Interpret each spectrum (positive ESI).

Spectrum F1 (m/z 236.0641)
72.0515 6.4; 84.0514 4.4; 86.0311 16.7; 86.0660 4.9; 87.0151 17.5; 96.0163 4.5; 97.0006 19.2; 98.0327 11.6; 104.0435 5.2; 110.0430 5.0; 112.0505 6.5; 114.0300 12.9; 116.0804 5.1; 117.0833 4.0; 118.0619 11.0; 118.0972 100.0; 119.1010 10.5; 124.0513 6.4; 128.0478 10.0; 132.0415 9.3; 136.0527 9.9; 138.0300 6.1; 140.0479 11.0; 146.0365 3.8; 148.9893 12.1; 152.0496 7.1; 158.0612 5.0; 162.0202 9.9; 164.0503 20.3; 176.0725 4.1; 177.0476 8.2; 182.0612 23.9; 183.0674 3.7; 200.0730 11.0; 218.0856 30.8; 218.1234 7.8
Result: Low-mass fragments fit 112.0505 C4H6N3O+. Elutes at 19 s.

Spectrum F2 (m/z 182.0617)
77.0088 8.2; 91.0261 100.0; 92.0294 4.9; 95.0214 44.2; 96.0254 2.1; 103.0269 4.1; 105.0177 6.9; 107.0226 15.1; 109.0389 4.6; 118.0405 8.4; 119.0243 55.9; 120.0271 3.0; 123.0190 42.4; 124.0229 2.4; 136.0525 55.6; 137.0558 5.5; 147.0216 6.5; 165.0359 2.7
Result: Unassigned. Elutes at 24 s.

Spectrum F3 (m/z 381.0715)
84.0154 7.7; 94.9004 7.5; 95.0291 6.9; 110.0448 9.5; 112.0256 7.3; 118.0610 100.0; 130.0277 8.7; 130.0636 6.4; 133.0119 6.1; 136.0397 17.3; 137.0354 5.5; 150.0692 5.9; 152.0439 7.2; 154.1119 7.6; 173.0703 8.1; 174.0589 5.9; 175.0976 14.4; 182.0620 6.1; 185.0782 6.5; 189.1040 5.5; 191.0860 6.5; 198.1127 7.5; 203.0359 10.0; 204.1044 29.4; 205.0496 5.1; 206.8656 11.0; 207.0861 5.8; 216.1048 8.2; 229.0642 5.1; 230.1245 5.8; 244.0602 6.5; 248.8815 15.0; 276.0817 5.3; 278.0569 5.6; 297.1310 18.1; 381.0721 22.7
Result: Reads as inorganic or metal-containing ion. A better scan would help confirm this. Elutes at 19 s.

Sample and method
Study organism: Several mushrooms species
Acquired on: impact HD
Material: mushroom fruiting body tissue
Setting: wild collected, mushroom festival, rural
Extract: methanol
Title: Mount Pisgah Mushrooms 2019 Samples
Keywords: Mushrooms, Mount Pisgah
